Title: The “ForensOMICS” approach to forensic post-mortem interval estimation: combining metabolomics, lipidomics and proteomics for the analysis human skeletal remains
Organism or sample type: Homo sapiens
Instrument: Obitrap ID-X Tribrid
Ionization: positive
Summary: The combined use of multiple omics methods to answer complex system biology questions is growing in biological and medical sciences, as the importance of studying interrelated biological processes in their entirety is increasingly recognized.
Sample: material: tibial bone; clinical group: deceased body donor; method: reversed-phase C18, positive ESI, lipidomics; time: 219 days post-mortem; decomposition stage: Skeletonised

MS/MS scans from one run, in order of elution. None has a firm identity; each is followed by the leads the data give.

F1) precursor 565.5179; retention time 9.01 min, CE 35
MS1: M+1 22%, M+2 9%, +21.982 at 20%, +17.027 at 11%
265.2520 100 C18H33O+
310.3099 68
282.2784 58
529.4971 37 C36H65O2+ (loss of 2 H2O)
247.2415 34 C18H31+
83.0852 29 C6H11+
135.1163 27 C10H15+
283.2630 26 C18H35O2+
95.0851 26 C7H11+
81.0695 23 C6H9+
97.1008 23 C7H13+
121.1009 22 C9H13+
109.1009 21 C8H13+
299.3046 19
Assignment: Best ion formula, uncertain: C36H69O4+. Estimated probability 0.79.

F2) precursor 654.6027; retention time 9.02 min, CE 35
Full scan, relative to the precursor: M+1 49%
636.5912 100 C40H78NO4+ (loss of H2O)
262.2522 29 C18H32N+
280.2627 27 C18H34NO+
618.5804 15 C40H76NO3+ (loss of 2 H2O)
298.2732 13 C18H36NO2+
600.5670 6
79.0541 6 C6H7+
89.0595 5
90.0546 5 C3H8NO2+
95.0851 5 C7H11+
81.0698 5 C6H9+
311.2938 5 C20H39O2+
83.0853 5 C6H11+
356.3520 4 C22H46NO2+
Assignment: A weak lead: Cer 40:1;O4, C40H79NO5, [M+H]+. Estimated probability 0.65.

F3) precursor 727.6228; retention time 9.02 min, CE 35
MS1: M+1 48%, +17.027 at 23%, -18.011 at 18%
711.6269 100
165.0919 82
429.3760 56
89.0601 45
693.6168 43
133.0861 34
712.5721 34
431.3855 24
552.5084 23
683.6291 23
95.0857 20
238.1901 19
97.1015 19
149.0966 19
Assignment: Best ion formula, uncertain: C47H83O5+.

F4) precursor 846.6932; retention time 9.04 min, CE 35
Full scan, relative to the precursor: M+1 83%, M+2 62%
89.0593 100
133.0857 97
225.1261 70 C16H17O+
521.5109 64
728.6627 62
135.1165 59 C10H15+
603.7413 51
354.6725 50
234.8328 49
124.1251 49
105.0695 47 C8H9+
209.2084 45
136.1100 37
161.1326 36 C12H17+
Assignment: Best ion formula, uncertain: C48H97NO8P+. A better scan would help confirm this. Estimated probability 0.75.

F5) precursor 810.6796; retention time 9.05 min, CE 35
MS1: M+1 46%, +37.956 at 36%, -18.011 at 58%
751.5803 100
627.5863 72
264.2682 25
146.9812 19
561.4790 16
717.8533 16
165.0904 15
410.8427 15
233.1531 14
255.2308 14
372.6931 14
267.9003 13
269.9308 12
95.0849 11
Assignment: Best ion formula, uncertain: C48H92NO8+.

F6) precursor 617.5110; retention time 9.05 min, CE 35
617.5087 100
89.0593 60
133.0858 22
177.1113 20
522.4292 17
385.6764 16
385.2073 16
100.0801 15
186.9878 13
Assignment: Best ion formula, uncertain: C39H69O5+. A better scan would help confirm this. Estimated probability 0.80. The spectrum may be mixed.

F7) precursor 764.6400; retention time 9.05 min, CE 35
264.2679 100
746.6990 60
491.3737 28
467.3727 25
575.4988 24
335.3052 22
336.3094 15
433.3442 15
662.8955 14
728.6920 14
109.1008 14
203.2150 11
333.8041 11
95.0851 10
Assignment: Best ion formula, uncertain: C46H86NO7+. A better scan would help confirm this.

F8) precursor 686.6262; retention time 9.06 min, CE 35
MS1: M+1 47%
668.6175 100 C41H82NO5+ (loss of H2O)
282.2785 34 C18H36NO+
321.2895 31
650.6072 23 C41H80NO4+ (loss of 2 H2O)
264.2682 23 C18H34N+
89.0594 16
133.0854 15
632.5975 11 C41H78NO3+ (loss of 3 H2O)
87.0437 10 C4H7O2+
252.2681 10 C17H34N+
300.2901 9
431.0866 8
103.0387 7 C4H7O3+
668.4413 7
Assignment: A weak lead: Cer 41:0;O5, C41H83NO6, [M+H]+. Estimated probability 0.51.

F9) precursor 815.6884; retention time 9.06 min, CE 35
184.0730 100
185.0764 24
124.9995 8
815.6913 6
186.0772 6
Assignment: Probably SM 42:2;O2, C47H93N2O6P, as [M+H]+. What was isolated is the M+2 isotope of that ion. Estimated probability 0.85.

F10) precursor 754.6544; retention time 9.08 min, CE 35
577.5179 100 C37H69O4+
455.3710 47 C27H51O5+
313.2729 44 C19H37O3+
133.0854 43
734.2426 41
165.0911 37 C10H13O2+
481.3885 37 C29H53O5+
647.3451 35
521.6421 35
702.6932 33
193.1191 33
229.2428 32
369.4022 31
89.0594 28
Assignment: Composition C45H88NO7+; not identified further. A better scan would help confirm this. Estimated probability 0.97.

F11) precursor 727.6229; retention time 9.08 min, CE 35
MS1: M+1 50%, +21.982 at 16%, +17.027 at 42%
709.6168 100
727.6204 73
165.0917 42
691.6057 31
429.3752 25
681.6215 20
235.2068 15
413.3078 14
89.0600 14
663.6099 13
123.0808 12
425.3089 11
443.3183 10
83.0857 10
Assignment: Best ion formula, uncertain: C47H83O5+. A better scan would help confirm this.

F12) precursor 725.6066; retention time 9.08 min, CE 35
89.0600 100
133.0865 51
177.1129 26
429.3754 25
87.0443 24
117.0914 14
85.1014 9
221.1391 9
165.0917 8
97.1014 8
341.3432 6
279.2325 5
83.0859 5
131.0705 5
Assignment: By mass alone: 97.1014 C7H13+, 89.0600 C4H9O2+, 87.0443 C4H7O2+, 85.1014 C6H13+, 83.0859 C6H11+. No formula scored well. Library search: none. The spectrum may be mixed.

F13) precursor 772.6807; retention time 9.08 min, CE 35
344.3056 100 C24H40O+•
727.6212 93 C47H83O5+ (loss of C2H7N)
709.6142 87
89.0593 58
165.0904 57 C10H13O2+
133.0854 54
429.3727 41 C29H49O2+
691.6016 41 C47H79O3+ (loss of C2H11NO2)
755.5875 26
177.1115 21
772.6774 19 C49H90NO5+ (precursor)
95.0851 19 C7H11+
631.6224 18
147.1165 15 C11H15+
Assignment: Best ion formula, uncertain: C49H90NO5+. Estimated probability 0.50. The spectrum may be mixed.

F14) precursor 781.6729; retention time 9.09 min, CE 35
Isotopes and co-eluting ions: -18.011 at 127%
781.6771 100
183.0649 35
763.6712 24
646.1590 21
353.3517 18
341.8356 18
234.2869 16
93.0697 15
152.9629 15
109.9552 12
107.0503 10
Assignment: Best ion formula, uncertain: C47H90NO7+. What was isolated is the M+1 isotope of that ion.

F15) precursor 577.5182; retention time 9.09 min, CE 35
479.5293 100
89.0594 83
577.5161 62 C37H69O4+ (precursor)
133.0854 43
559.5554 41
87.0437 22 C4H7O2+
177.1116 18
221.1375 14
73.0283 12 C3H5O2+
560.3851 10
199.1245 9
117.0907 8 C6H13O2+
364.1214 7
209.1312 7 C16H17+
Assignment: Composition C37H69O4+; not identified further. A better scan would help confirm this. Estimated probability 0.97.

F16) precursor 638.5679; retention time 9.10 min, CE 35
89.0594 100
133.0855 52
177.1117 31
603.5320 24 C39H71O4+ (loss of H2O + NH3)
339.2897 20 C21H39O3+
87.0439 20 C4H7O2+
299.0620 17
90.0627 12
195.8541 10
481.4591 9 C31H61O3+
117.0908 9 C6H13O2+
201.8894 9
371.8226 9
588.0305 9
Assignment: Ion C39H76NO5+, likely [M+NH4]+ of C39H72O5; structure open. Estimated probability 0.81. The spectrum may be mixed.

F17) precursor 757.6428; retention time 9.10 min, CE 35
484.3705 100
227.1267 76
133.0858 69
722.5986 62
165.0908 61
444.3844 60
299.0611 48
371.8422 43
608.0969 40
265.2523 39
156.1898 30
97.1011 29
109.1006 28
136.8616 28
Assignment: By mass alone: 165.0908 C10H13O2+, 109.1006 C8H13+, 97.1011 C7H13+. No formula scored well. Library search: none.

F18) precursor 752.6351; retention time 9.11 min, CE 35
227.2000 100 C14H27O2+
493.3885 53 C30H53O5+
563.5014 48 C36H67O4+
453.3564 34 C27H49O5+
89.0594 33
109.1009 31 C8H13+
165.0905 27 C10H13O2+
453.4864 25
240.9522 25
324.3073 24
472.4991 23
439.2679 22
95.0853 22 C7H11+
133.0860 22
Assignment: Best ion formula, uncertain: C45H86NO7+. A better scan would help confirm this. Estimated probability 0.52.

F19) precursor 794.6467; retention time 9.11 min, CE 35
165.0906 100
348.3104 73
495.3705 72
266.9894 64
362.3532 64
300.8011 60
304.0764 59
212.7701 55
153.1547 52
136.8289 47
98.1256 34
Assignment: Composition C47H88NO8+; not identified further. A better scan would help confirm this.

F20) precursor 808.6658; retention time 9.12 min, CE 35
509.3831 100 C30H53O6+
227.1272 61 C12H19O4+
603.5333 41 C39H71O4+
773.6295 16 C48H85O7+ (loss of H2O + NH3)
491.3718 16 C30H51O5+
519.0807 14
682.0813 13
540.6090 13
625.6856 12
582.4683 12
238.7313 11
107.8509 11
289.1453 11 C20H19NO+•
97.1008 8 C7H13+
Assignment: Best ion formula, uncertain: C48H90NO8+.

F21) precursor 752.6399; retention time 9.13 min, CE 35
481.3876 100 C29H53O5+
577.5159 93 C37H69O4+
339.2889 59 C21H39O3+
313.2730 53 C19H37O3+
719.6186 53
605.5060 47
699.9537 41
431.8558 38
354.7842 36
133.0855 35
322.8852 33
216.9101 30
159.1741 27 C10H23O+
110.0922 26
Assignment: Best ion formula, uncertain: C45H86NO7+.

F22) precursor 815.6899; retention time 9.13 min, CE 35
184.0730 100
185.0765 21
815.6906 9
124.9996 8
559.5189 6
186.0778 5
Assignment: Probably SM 42:2;O2, C47H93N2O6P, as [M+H]+. What was isolated is the M+2 isotope of that ion. Estimated probability 0.85.

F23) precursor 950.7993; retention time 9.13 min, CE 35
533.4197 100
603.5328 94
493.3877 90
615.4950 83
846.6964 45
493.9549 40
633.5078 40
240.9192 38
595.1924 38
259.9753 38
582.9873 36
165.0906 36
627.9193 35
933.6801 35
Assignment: Best ion formula, uncertain: C57H108NO9+. A better scan would help confirm this. Some main peaks are unassigned, so the spectrum may be mixed. The spectrum may be mixed.

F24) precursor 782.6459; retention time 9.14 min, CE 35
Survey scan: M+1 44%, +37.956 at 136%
227.1273 100 C12H19O4+
509.3828 96 C30H53O6+
747.6124 74 C46H83O7+ (loss of H2O + NH3)
483.3676 73 C28H51O6+
577.5175 62 C37H69O4+
491.3731 25
189.1115 17 C9H17O4+
97.1009 17 C7H13+
125.0958 16 C8H13O+
171.1011 12 C9H15O3+
107.0851 11 C8H11+
400.6944 10
424.9916 9
350.7913 9
Assignment: Best ion formula, uncertain: C46H88NO8+.

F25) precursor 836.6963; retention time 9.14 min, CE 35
89.0593 100
133.0854 88
177.1117 43
408.4020 36
818.6368 34
777.5947 28
117.0906 22 C6H13O2+
221.1378 18
595.2328 16
407.3996 15
634.2676 14
423.0063 13
302.3062 13
272.2317 13
Assignment: Best ion formula, uncertain: C50H94NO8+.

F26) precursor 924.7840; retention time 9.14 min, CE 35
577.5164 100 C37H69O4+
206.1895 68 C14H24N+
133.0854 57
493.3875 52 C30H53O5+
467.3734 50 C28H51O5+
615.4995 47
177.1114 46
277.2153 41 C18H29O2+
311.8784 39
366.8011 39
643.0269 34
376.7119 34
431.0867 31
135.1161 29 C10H15+
Assignment: Best ion formula, uncertain: C55H106NO9+. A better scan would help confirm this. Estimated probability 0.81. The spectrum may be mixed.

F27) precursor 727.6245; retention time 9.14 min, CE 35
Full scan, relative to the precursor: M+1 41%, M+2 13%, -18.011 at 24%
709.6119 100 C47H81O4+ (loss of H2O)
165.0911 23 C10H13O2+
263.2006 22 C17H27O2+
691.6009 20 C47H79O3+ (loss of 2 H2O)
681.6163 16 C46H81O3+ (loss of CH2O2)
529.4977 9 C36H65O2+
443.3162 8
319.2634 7 C21H35O2+
83.0856 7 C6H11+
95.0855 7 C7H11+
413.3045 6 C27H41O3+
429.3725 6 C29H49O2+
663.6056 6 C46H79O2+ (loss of CH2O2 + H2O)
425.3055 6
Assignment: Best ion formula, uncertain: C47H83O5+. A better scan would help confirm this. Estimated probability 0.73.

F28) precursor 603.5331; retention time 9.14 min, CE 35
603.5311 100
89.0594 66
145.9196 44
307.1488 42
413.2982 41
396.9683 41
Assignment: Composition C39H71O4+; not identified further. A better scan would help confirm this. The spectrum may be mixed.

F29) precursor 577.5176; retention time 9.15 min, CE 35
89.0594 100
133.0855 59
577.5172 35 C37H69O4+ (precursor)
177.1117 30
73.0282 30 C3H5O2+
479.5300 24
87.0438 21 C4H7O2+
559.5556 20
221.1376 13
560.3868 12
155.0986 11
559.5093 11
474.4741 8
157.9467 8
Assignment: Composition C37H69O4+; not identified further. A better scan would help confirm this. Estimated probability 0.97.
